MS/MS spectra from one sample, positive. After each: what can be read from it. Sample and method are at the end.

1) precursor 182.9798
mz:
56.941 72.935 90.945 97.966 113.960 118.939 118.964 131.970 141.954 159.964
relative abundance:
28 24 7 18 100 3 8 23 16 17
Likely inorganic or metal-containing ion. Confidence 0.80. Retention 442 s.

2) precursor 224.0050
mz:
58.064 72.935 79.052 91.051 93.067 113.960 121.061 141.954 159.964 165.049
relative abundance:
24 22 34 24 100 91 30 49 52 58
Likely inorganic or metal-containing ion. Confidence 0.80. Retention 444 s.

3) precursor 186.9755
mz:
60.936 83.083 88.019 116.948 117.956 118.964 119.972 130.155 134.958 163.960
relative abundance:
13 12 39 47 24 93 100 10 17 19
Likely inorganic or metal-containing ion. Confidence 0.80. Retention 444 s.

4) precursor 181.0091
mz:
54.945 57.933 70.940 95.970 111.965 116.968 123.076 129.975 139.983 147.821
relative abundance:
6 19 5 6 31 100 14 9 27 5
Likely inorganic or metal-containing ion. Confidence 0.80. Retention 444 s.

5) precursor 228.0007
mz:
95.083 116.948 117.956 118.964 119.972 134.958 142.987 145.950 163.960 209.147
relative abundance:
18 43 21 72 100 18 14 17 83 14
Likely inorganic or metal-containing ion. Confidence 0.80. Retention 445 s.

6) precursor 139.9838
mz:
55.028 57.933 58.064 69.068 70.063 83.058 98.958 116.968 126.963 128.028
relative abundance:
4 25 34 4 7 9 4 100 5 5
Likely inorganic or metal-containing ion. This scan alone may not settle the call. Confidence 0.78. Retention 445 s.

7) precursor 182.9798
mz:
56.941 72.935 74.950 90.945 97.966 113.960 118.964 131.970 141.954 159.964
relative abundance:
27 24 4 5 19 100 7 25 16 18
Likely inorganic or metal-containing ion. Confidence 0.80. Retention 446 s.

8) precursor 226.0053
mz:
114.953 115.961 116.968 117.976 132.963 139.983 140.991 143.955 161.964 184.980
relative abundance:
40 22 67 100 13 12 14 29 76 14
Likely inorganic or metal-containing ion. Confidence 0.80. Retention 447 s.

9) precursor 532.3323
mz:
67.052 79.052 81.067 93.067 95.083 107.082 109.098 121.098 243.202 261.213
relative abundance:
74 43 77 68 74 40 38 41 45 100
By mass alone: 121.098 C4H13N2O2+. Retention 448 s.

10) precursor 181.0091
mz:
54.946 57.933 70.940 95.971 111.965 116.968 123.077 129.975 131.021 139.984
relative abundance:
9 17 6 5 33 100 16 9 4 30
Likely inorganic or metal-containing ion. Confidence 0.80. Retention 448 s.

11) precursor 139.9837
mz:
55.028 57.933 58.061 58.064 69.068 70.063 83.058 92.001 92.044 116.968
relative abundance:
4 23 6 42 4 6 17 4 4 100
Likely inorganic or metal-containing ion. Confidence 0.80. Retention 449 s.

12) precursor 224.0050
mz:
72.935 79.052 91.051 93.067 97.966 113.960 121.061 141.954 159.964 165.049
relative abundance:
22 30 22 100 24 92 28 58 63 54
Likely inorganic or metal-containing ion. Confidence 0.80. Retention 449 s.

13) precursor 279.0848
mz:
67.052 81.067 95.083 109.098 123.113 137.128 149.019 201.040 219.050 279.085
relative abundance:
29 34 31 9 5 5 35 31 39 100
No annotation. Retention 450 s.

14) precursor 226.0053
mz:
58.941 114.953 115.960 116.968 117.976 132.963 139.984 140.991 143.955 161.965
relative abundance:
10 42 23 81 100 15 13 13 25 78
Likely inorganic or metal-containing ion. Confidence 0.80. Retention 450 s.

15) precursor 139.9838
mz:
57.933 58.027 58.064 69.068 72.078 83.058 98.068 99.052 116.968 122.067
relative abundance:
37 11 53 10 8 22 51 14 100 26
Likely inorganic or metal-containing ion. This scan alone may not settle the call. Confidence 0.78. Retention 452 s.

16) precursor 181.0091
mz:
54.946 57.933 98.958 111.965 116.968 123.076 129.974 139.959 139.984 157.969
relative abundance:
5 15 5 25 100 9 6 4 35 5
Likely inorganic or metal-containing ion. Confidence 0.80. Retention 452 s.

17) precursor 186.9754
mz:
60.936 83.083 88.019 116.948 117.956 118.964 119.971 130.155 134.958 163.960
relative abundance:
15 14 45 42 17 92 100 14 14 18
Likely inorganic or metal-containing ion. Confidence 0.80. Retention 453 s.

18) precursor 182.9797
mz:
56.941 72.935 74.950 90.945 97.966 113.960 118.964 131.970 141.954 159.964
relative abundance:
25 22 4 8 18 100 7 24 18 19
Likely inorganic or metal-containing ion. Confidence 0.80. Retention 453 s.

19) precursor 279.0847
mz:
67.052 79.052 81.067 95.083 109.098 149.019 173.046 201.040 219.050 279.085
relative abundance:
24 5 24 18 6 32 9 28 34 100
No confident match or formula. Retention 453 s.

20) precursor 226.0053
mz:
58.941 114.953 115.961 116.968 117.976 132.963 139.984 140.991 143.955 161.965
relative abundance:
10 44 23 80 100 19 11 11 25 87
Likely inorganic or metal-containing ion. Confidence 0.80. Retention 454 s.

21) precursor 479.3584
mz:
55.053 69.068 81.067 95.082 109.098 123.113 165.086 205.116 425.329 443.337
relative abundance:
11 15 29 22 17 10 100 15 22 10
Ion formula probably C25H51O8+. The call may need more than this one scan. Some main peaks are unassigned, so the spectrum may be mixed. Retention 454 s.

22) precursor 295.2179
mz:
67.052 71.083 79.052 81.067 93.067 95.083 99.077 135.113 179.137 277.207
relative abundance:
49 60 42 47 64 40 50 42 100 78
Losses from the precursor: H2O to 277.207. By mass alone: 135.113 C5H15N2O2+. Retention 455 s.

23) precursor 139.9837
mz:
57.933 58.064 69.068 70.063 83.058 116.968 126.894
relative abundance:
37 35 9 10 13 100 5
Likely inorganic or metal-containing ion. This scan alone may not settle the call. Confidence 0.78. Retention 455 s.

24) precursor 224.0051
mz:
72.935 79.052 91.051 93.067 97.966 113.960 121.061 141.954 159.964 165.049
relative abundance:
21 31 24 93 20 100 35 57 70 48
Likely inorganic or metal-containing ion. Confidence 0.80. Retention 456 s.

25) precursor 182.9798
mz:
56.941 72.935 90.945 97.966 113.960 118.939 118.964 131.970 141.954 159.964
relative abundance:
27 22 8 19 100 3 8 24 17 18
Likely inorganic or metal-containing ion. Confidence 0.80. Retention 457 s.

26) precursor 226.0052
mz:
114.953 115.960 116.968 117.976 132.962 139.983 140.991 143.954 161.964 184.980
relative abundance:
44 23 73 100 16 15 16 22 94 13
Likely inorganic or metal-containing ion. Confidence 0.80. Retention 457 s.

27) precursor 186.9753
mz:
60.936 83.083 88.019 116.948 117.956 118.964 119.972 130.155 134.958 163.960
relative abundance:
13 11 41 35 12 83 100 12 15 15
Likely inorganic or metal-containing ion. Confidence 0.80. Retention 458 s.

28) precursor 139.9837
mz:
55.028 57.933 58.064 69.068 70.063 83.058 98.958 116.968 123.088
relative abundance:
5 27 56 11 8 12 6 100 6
Likely inorganic or metal-containing ion. This scan alone may not settle the call. Confidence 0.78. Retention 459 s.

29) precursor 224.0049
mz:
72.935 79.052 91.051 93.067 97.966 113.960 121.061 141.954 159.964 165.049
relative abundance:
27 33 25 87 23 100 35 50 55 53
Likely inorganic or metal-containing ion. Confidence 0.80. Retention 460 s.

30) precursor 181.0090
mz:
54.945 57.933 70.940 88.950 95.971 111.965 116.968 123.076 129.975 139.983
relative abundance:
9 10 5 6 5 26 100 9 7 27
Likely inorganic or metal-containing ion. Confidence 0.80. Retention 461 s.

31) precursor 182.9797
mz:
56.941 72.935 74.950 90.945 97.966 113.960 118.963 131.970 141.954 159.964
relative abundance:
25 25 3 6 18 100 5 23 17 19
Likely inorganic or metal-containing ion. Confidence 0.80. Retention 461 s.

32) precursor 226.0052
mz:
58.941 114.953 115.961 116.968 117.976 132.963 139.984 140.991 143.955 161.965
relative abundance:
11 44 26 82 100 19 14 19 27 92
Likely inorganic or metal-containing ion. Confidence 0.80. Retention 461 s.

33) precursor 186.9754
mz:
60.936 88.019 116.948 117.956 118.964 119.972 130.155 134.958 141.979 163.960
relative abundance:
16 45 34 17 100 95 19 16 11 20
Likely inorganic or metal-containing ion. Confidence 0.80. Retention 462 s.

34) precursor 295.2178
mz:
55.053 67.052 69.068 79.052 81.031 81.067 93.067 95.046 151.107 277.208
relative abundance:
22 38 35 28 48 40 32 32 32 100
Losses from the precursor: H2O to 277.208. Retention 462 s.

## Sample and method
Organism: Mus musculus
MS platform: Q Exactive
Study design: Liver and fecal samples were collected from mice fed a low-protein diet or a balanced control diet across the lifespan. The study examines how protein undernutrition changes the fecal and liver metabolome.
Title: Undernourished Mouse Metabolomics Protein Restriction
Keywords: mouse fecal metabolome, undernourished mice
